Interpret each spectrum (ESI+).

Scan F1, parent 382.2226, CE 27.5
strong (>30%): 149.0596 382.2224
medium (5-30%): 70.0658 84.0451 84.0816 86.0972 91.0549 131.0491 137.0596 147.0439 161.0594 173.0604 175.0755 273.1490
Ion formula probably C20H32NO6+.
Peak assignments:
m/z 382.2224 C20H32NO6+ precursor
m/z 273.1490 C17H21O3+
m/z 175.0755 C11H11O2+
m/z 173.0604 C11H9O2+
m/z 161.0594 C10H9O2+
m/z 149.0596 C9H9O2+
m/z 147.0439 C9H7O2+
m/z 137.0596 C8H9O2+
m/z 131.0491 C9H7O+
m/z 91.0549 C7H7+
m/z 86.0972 C5H12N+
m/z 84.0816 C5H10N+
m/z 84.0451 C4H6NO+
m/z 70.0658 C4H8N+

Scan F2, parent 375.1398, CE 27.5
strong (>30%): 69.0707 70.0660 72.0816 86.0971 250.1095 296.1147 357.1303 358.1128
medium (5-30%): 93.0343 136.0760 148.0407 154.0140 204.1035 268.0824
Ion formula probably C15H23N2O9+.
Peak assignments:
m/z 357.1303 C15H21N2O8+
m/z 268.0824 C12H14NO6+
m/z 154.0140 C6H4NO4+
m/z 148.0407 C8H6NO2+
m/z 136.0760 C8H10NO+
m/z 93.0343 C6H5O+
m/z 86.0971 C5H12N+
m/z 72.0816 C4H10N+
m/z 70.0660 C4H8N+
m/z 69.0707 C5H9+

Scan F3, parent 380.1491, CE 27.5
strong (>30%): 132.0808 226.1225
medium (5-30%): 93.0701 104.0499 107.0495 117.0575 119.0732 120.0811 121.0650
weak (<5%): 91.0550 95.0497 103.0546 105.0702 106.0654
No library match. No formula scored well. Small ions: 132.0808 C9H10N+, 121.0650 C8H9O+, 120.0811 C8H10N+, 107.0495 C7H7O+, 104.0499 C7H6N+, 93.0701 C7H9+.

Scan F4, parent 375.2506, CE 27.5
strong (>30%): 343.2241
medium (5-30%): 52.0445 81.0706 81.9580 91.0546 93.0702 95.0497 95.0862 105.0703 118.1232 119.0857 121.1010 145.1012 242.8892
Ion formula probably C21H36NaO4+.
Peak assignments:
m/z 145.1012 C11H13+
m/z 121.1010 C9H13+
m/z 119.0857 C9H11+
m/z 105.0703 C8H9+
m/z 95.0862 C7H11+
m/z 95.0497 C6H7O+
m/z 93.0702 C7H9+
m/z 91.0546 C7H7+
m/z 81.0706 C6H9+

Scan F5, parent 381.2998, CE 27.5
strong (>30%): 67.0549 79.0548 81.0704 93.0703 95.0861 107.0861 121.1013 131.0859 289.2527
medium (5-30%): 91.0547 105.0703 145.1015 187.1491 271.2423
Ion formula C23H41O4+; adduct and structure open.
Peak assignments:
m/z 289.2527 C20H33O+
m/z 271.2423 C20H31+
m/z 187.1491 C14H19+
m/z 145.1015 C11H13+
m/z 131.0859 C10H11+
m/z 121.1013 C9H13+
m/z 107.0861 C8H11+
m/z 105.0703 C8H9+
m/z 95.0861 C7H11+
m/z 93.0703 C7H9+
m/z 91.0547 C7H7+
m/z 81.0704 C6H9+
m/z 79.0548 C6H7+
m/z 67.0549 C5H7+

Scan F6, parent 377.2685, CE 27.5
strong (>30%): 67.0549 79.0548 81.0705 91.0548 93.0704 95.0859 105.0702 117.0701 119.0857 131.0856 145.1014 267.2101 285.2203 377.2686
Probably MG 20:5, C23H36O4, as [M+H]+.
Peak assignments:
m/z 377.2686 C23H37O4+ precursor
m/z 145.1014 C11H13+
m/z 131.0856 C10H11+
m/z 119.0857 C9H11+
m/z 117.0701 C9H9+
m/z 105.0702 C8H9+
m/z 95.0859 C7H11+
m/z 93.0704 C7H9+
m/z 91.0548 C7H7+
m/z 81.0705 C6H9+
m/z 79.0548 C6H7+
m/z 67.0549 C5H7+

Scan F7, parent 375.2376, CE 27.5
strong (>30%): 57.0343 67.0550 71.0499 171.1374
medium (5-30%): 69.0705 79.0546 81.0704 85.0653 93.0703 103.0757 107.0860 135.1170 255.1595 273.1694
Ion formula probably C19H35O7+.
Peak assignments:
m/z 255.1595 C14H23O4+
m/z 135.1170 C10H15+
m/z 107.0860 C8H11+
m/z 103.0757 C5H11O2+
m/z 93.0703 C7H9+
m/z 85.0653 C5H9O+
m/z 81.0704 C6H9+
m/z 79.0546 C6H7+
m/z 71.0499 C4H7O+
m/z 69.0705 C5H9+
m/z 67.0550 C5H7+
m/z 57.0343 C3H5O+

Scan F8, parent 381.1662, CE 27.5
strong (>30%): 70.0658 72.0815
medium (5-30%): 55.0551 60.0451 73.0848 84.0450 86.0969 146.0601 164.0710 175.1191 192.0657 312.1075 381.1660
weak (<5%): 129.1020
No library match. Candidate ion formulas, none certain: C18H25N2O7+ (65% of fragment height). Small ions: 146.0601 C9H8NO+, 86.0969 C5H12N+, 84.0450 C4H6NO+, 72.0815 C4H10N+, 70.0658 C4H8N+. Commonly read as 86.0969 (leucine or isoleucine immonium), 70.0658 (proline immonium), though other structures fit.

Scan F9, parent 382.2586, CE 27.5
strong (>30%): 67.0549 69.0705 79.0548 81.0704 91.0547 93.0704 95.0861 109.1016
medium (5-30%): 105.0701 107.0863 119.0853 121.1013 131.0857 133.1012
Likely formula C21H32O5 ([M+NH4]+, ion C21H36NO5+).
Peak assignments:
m/z 133.1012 C10H13+
m/z 131.0857 C10H11+
m/z 121.1013 C9H13+
m/z 119.0853 C9H11+
m/z 109.1016 C8H13+
m/z 107.0863 C8H11+
m/z 105.0701 C8H9+
m/z 95.0861 C7H11+
m/z 93.0704 C7H9+
m/z 91.0547 C7H7+
m/z 81.0704 C6H9+
m/z 79.0548 C6H7+
m/z 69.0705 C5H9+
m/z 67.0549 C5H7+

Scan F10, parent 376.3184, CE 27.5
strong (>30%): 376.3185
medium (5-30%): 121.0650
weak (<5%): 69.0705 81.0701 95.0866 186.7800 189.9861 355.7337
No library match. No formula scored well. Small ions: 121.0650 C8H9O+, 81.0701 C6H9+, 69.0705 C5H9+.

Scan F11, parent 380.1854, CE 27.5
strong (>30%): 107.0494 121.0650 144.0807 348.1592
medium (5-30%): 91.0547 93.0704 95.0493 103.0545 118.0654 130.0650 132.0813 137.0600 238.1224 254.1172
Likely formula C23H25NO4 ([M+H]+, ion C23H26NO4+).
Peak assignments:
m/z 238.1224 C16H16NO+
m/z 144.0807 C10H10N+
m/z 137.0600 C8H9O2+
m/z 132.0813 C9H10N+
m/z 130.0650 C9H8N+
m/z 121.0650 C8H9O+
m/z 118.0654 C8H8N+
m/z 107.0494 C7H7O+
m/z 103.0545 C8H7+
m/z 95.0493 C6H7O+
m/z 93.0704 C7H9+
m/z 91.0547 C7H7+

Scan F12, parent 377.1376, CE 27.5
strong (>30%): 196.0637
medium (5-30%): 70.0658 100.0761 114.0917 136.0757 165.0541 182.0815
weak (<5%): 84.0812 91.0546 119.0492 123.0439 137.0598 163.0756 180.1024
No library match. Candidate ion formulas, none certain: C15H25N2O7S+ (92% of fragment height); C18H22ClN4O3+ (95% of fragment height). Small ions: 136.0757 C8H10NO+, 114.0917 C6H12NO+, 100.0761 C5H10NO+, 70.0658 C4H8N+.

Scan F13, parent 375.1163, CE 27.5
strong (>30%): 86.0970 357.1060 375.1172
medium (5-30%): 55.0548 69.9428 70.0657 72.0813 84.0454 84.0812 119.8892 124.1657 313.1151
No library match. No formula scored well. Precursor loses H2O to 357.1060. Small ions: 86.0970 C5H12N+, 84.0812 C5H10N+, 72.0813 C4H10N+, 70.0657 C4H8N+, 55.0548 C4H7+. Commonly read as 86.0970 (leucine or isoleucine immonium), 84.0812 (lysine or pipecolate immonium), 70.0657 (proline immonium), though other structures fit.

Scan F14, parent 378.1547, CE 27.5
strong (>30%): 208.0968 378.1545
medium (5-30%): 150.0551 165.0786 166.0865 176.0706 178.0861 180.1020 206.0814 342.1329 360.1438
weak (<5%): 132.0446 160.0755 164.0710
Likely formula C19H23NO7 ([M+H]+, ion C19H24NO7+).
Structure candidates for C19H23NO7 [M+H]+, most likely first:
Abybetaomicin B, CC1CC(C)C2(O)CC(=NO2)C2C(O)C3OC4=C(C(=O)OC42CC3C)C1=O, p=0.16
something else, p=0.84
Peak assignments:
m/z 378.1545 C19H24NO7+ precursor
m/z 208.0968 C11H14NO3+
m/z 206.0814 C11H12NO3+
m/z 180.1020 C10H14NO2+
m/z 178.0861 C10H12NO2+
m/z 176.0706 C10H10NO2+
m/z 166.0865 C9H12NO2+
m/z 164.0710 C9H10NO2+
m/z 160.0755 C10H10NO+
m/z 150.0551 C8H8NO2+
m/z 132.0446 C8H6NO+

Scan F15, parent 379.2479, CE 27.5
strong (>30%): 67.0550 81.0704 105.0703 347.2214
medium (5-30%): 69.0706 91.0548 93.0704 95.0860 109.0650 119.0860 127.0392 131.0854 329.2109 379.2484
Likely formula C22H34O5 ([M+H]+, ion C22H35O5+).
Peak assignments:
m/z 379.2484 C22H35O5+ precursor
m/z 131.0854 C10H11+
m/z 127.0392 C6H7O3+
m/z 119.0860 C9H11+
m/z 109.0650 C7H9O+
m/z 105.0703 C8H9+
m/z 95.0860 C7H11+
m/z 93.0704 C7H9+
m/z 91.0548 C7H7+
m/z 81.0704 C6H9+
m/z 69.0706 C5H9+
m/z 67.0550 C5H7+

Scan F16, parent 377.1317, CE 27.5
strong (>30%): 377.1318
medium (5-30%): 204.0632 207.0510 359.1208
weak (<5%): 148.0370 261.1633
Ion formula probably C16H22N2NaO7+.
Peak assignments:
m/z 377.1318 C16H22N2NaO7+ precursor
m/z 207.0510 C7H11O7+
m/z 204.0632 C9H11NNaO3+
m/z 148.0370 C6H7NNaO2+

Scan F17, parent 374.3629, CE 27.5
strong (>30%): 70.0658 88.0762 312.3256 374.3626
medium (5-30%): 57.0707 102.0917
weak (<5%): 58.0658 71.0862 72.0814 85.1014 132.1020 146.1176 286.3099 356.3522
Ion formula C22H48NO3+; adduct and structure open.
Peak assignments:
m/z 374.3626 C22H48NO3+ precursor
m/z 356.3522 C22H46NO2+
m/z 132.1020 C6H14NO2+
m/z 102.0917 C5H12NO+
m/z 88.0762 C4H10NO+
m/z 71.0862 C5H11+
m/z 70.0658 C4H8N+
m/z 58.0658 C3H8N+
m/z 57.0707 C4H9+

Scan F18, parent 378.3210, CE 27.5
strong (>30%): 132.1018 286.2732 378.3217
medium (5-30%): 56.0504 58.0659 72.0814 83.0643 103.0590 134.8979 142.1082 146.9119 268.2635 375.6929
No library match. No formula scored well. Small ions: 132.1018 C6H14NO2+, 72.0814 C4H10N+.

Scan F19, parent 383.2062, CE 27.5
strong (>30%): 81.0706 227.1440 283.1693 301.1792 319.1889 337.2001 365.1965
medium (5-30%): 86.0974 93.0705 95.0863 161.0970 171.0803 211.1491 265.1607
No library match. No formula scored well. Precursor loses H2O to 365.1965. Small ions: 95.0863 C7H11+, 93.0705 C7H9+.

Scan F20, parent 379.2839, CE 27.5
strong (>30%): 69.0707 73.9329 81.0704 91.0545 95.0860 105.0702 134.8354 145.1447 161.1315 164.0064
Ion formula C23H39O4+; adduct and structure open.
Structure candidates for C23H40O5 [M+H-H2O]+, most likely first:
Pimilprost, CCCCC(C)CC(O)C=CC1C(O)CC2CC(CCOCC(=O)OC)CC21, p=0.30
something else, p=0.70
Peak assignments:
m/z 105.0702 C8H9+
m/z 95.0860 C7H11+
m/z 91.0545 C7H7+
m/z 81.0704 C6H9+
m/z 69.0707 C5H9+

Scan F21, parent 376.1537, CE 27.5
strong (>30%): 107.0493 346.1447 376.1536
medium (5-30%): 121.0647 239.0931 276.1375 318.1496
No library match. No formula scored well. Precursor loses CH2O to 346.1447. Small ions: 121.0647 C8H9O+, 107.0493 C7H7O+.

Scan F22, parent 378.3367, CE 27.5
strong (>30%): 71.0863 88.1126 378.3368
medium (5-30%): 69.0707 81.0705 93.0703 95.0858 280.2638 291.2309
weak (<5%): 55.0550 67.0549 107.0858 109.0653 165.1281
Likely formula C24H43NO2 ([M+H]+, ion C24H44NO2+). Class: Fatty Acyls.
Peak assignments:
m/z 378.3368 C24H44NO2+ precursor
m/z 280.2638 C18H34NO+
m/z 95.0858 C7H11+
m/z 93.0703 C7H9+
m/z 88.1126 C5H14N+
m/z 81.0705 C6H9+
m/z 71.0863 C5H11+
m/z 69.0707 C5H9+
m/z 67.0549 C5H7+

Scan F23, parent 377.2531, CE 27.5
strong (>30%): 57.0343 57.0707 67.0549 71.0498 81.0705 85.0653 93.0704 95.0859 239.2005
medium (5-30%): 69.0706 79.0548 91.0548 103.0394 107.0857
Ion formula probably C19H37O7+.
Peak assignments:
m/z 239.2005 C15H27O2+
m/z 107.0857 C8H11+
m/z 103.0394 C4H7O3+
m/z 95.0859 C7H11+
m/z 93.0704 C7H9+
m/z 91.0548 C7H7+
m/z 85.0653 C5H9O+
m/z 81.0705 C6H9+
m/z 79.0548 C6H7+
m/z 71.0498 C4H7O+
m/z 69.0706 C5H9+
m/z 67.0549 C5H7+
m/z 57.0707 C4H9+
m/z 57.0343 C3H5O+

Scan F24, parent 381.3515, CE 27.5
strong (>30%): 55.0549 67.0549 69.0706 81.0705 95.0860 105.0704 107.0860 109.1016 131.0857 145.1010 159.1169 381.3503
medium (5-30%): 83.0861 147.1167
Likely formula C28H48O2 ([M+H-2H2O]+, ion C28H45+). Class: Steroids and steroid derivatives.
Structure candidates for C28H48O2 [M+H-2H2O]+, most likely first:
CC(C)C(C)CCC(C)C1CCC2C3C(O)C=C4CC(O)CCC4(C)C3CCC12C, p=0.10
something else, p=0.90
Peak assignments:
m/z 381.3503 C28H45+ precursor
m/z 159.1169 C12H15+
m/z 147.1167 C11H15+
m/z 145.1010 C11H13+
m/z 131.0857 C10H11+
m/z 109.1016 C8H13+
m/z 107.0860 C8H11+
m/z 105.0704 C8H9+
m/z 95.0860 C7H11+
m/z 83.0861 C6H11+
m/z 81.0705 C6H9+
m/z 69.0706 C5H9+
m/z 67.0549 C5H7+
m/z 55.0549 C4H7+

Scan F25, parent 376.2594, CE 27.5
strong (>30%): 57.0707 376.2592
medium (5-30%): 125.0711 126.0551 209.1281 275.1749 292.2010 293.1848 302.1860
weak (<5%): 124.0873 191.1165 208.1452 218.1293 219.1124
Likely CC(C)(C)C(=O)Nc1cc(NC(=O)C(C)(C)C)cc(NC(=O)C(C)(C)C)c1 (C21H33N3O3, [M+H]+). Class: Benzene and substituted derivatives.
Structure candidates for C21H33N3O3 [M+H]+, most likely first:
CC(C)(C)C(=O)Nc1cc(NC(=O)C(C)(C)C)cc(NC(=O)C(C)(C)C)c1, p=0.75
something else, p=0.25
Peak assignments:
m/z 376.2592 C21H34N3O3+ precursor
m/z 218.1293 C12H16N3O+
m/z 209.1281 C11H17N2O2+
m/z 126.0551 C6H8NO2+
m/z 125.0711 C6H9N2O+
m/z 57.0707 C4H9+ from *C(C)(C)C

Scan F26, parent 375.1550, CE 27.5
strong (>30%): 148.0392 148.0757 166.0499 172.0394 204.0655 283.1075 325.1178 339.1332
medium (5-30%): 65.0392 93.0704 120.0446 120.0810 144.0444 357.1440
Likely formula C19H22N2O6 ([M+H]+, ion C19H23N2O6+).
Peak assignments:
m/z 283.1075 C16H15N2O3+
m/z 204.0655 C11H10NO3+
m/z 172.0394 C10H6NO2+
m/z 166.0499 C8H8NO3+
m/z 148.0757 C9H10NO+
m/z 148.0392 C8H6NO2+
m/z 144.0444 C9H6NO+
m/z 120.0810 C8H10N+
m/z 120.0446 C7H6NO+
m/z 93.0704 C7H9+
m/z 65.0392 C5H5+

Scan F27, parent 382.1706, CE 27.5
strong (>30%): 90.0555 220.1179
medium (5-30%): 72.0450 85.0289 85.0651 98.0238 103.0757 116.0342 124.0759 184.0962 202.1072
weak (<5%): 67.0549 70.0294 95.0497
Tentatively CC(C)(COC1OC(CO)C(O)C(O)C1O)C(O)C(=O)NCCC(=O)O or a related isomer (C15H27NO10, [M+H]+).
Structure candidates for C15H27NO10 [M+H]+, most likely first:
CC(C)(COC1OC(CO)C(O)C(O)C1O)C(O)C(=O)NCCC(=O)O, p=0.23
something else, p=0.77
Peak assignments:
m/z 220.1179 C9H18NO5+
m/z 202.1072 C9H16NO4+
m/z 124.0759 C7H10NO+
m/z 116.0342 C4H6NO3+
m/z 103.0757 C5H11O2+
m/z 98.0238 C4H4NO2+
m/z 95.0497 C6H7O+
m/z 90.0555 C3H8NO2+
m/z 85.0651 C5H9O+
m/z 85.0289 C4H5O2+
m/z 72.0450 C3H6NO+
m/z 70.0294 C3H4NO+
m/z 67.0549 C5H7+

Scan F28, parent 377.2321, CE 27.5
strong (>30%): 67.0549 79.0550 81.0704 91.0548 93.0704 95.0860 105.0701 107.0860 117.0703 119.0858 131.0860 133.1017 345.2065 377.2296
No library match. Candidate ion formulas, none certain: C22H33O5+ (92% of fragment height). If C22H33O5+: main product ions: 345.2065 C21H29O4+, 133.1017 C10H13+, 131.0860 C10H11+, 119.0858 C9H11+, 117.0703 C9H9+, 107.0860 C8H11+, 105.0701 C8H9+, 95.0860 C7H11+, 93.0704 C7H9+, 91.0548 C7H7+, 81.0704 C6H9+, 79.0550 C6H7+, 67.0549 C5H7+. Precursor loses CH4O to 345.2065.

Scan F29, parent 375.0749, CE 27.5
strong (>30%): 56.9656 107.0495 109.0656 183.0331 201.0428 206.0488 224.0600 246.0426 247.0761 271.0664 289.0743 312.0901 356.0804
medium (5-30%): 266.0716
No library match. No formula scored well. Precursor loses C3H2O3 to 289.0743. Small ions: 109.0656 C7H9O+, 107.0495 C7H7O+.

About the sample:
Species named by the depositors: Marchantia polymorpha
Acquired on: Q Exactive
Data set: Reference metabolome of Marchantia polymorpha, several tissues, redundant spectra removed
